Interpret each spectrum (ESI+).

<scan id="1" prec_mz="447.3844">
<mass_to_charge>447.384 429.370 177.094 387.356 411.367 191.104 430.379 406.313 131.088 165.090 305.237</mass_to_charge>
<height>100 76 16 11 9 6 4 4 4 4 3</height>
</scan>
Candidate ion formulas, none certain: C29H51O3+, score 0.57. If right, neutral C29H50O3, [M+H]+. If C29H51O3+: main product ions: 429.370 C29H49O2+, 165.090 C10H13O2+. tR 270 s.

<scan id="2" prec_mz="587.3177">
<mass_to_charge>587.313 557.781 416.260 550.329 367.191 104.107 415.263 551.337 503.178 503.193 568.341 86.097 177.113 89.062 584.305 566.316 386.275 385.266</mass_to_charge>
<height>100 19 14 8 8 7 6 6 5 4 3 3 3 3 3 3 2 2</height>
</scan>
Precursor loses HCl to 551.337. By mass alone: 104.107 C5H14NO+, 86.097 C5H12N+. Possible markers: 104.107 (choline), 86.097 (leucine or isoleucine immonium). tR 74 s.

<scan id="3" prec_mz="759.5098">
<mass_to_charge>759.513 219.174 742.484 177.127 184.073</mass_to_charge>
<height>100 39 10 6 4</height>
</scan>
Precursor loses NH3 to 742.484. Candidate ion formulas, none certain: C41H72N2NaO9+, score 0.28; C38H71N4O11+, score 0.15. tR 269 s.

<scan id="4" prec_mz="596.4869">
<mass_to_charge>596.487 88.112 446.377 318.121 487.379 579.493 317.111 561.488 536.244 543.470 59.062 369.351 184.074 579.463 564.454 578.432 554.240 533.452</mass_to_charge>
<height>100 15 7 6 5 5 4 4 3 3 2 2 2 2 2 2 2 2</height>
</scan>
By mass alone: 88.112 C5H14N+. tR 299 s.

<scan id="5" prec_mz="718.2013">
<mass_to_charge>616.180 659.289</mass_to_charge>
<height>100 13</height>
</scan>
Candidate ion formulas, none certain: C33H36NO17+, score 0.22. tR 157 s.

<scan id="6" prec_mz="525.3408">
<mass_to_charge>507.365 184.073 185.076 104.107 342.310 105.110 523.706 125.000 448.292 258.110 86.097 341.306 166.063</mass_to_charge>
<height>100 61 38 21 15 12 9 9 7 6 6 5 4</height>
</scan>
By mass alone: 104.107 C5H14NO+, 86.097 C5H12N+. Possible markers: 104.107 (choline). tR 141 s.

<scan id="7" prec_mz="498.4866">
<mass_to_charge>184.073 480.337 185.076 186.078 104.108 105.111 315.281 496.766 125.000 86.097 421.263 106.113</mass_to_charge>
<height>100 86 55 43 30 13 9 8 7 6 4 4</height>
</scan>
By mass alone: 104.108 C5H14NO+, 86.097 C5H12N+. Possible markers: 104.108 (choline). tR 99 s.

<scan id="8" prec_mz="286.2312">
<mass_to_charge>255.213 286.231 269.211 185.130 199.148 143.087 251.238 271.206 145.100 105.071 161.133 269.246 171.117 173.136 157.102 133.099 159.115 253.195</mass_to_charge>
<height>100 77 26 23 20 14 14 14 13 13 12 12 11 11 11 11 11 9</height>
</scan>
Unknown. tR 156 s.

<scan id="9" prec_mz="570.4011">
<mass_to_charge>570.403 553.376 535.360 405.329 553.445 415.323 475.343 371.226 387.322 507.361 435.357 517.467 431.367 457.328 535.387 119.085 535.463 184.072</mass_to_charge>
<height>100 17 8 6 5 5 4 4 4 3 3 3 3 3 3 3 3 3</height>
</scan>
Precursor loses NH3 to 553.376, H2O + NH3 to 535.360. tR 221 s.

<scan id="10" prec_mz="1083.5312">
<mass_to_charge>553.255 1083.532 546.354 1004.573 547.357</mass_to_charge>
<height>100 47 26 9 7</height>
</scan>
Tentative composition C66H76NaO12+. Another ion of the same compound would help confirm this. Some main peaks are unassigned, so the spectrum may be mixed. tR 136 s.

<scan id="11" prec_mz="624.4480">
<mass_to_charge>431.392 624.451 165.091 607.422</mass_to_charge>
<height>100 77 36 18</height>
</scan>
Ion C35H62NO8+, likely [M+NH4]+ of C35H58O8; structure open. tR 193 s.

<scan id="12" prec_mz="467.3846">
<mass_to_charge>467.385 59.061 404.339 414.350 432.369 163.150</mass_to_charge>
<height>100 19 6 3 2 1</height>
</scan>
By mass alone: 59.061 C2H7N2+. Candidate ion formulas, none certain: C27H51N2O4+, score 0.26. tR 122 s.

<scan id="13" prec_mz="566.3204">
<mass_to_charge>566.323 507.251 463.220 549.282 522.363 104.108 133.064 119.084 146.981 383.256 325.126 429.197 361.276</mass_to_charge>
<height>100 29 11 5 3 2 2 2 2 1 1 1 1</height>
<annotation>"precursor" "C25H41NaO7P+" "C23H37NaO6P+" "" "" "" "C9H9O+" "C9H11+" "C2H5NaO4P+" "" "" "" ""</annotation>
</scan>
A weak lead: LPC 20:4, C28H50NO7P, [M+Na]+. Another ion of the same compound would help confirm this. (p = 0.55). tR 112 s.

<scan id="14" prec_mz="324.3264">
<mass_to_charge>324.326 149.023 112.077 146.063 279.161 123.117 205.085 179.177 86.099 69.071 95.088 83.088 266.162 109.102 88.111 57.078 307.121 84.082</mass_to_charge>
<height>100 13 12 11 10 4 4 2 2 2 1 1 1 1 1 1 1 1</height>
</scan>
By mass alone: 123.117 C9H15+, 88.111 C5H14N+, 69.071 C5H9+. tR 212 s.

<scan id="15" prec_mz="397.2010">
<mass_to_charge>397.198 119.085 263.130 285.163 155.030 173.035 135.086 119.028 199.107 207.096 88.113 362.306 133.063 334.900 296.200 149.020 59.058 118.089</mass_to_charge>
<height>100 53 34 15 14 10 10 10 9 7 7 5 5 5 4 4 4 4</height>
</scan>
Ion formula C24H29O5+; adduct and structure open. This scan alone may not settle the call. tR 182 s.

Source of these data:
Organism: Mus musculus
Strain: C57BL/6
Treatment: high-fat diet
Time: 24 weeks of age
Material: plasma
Project: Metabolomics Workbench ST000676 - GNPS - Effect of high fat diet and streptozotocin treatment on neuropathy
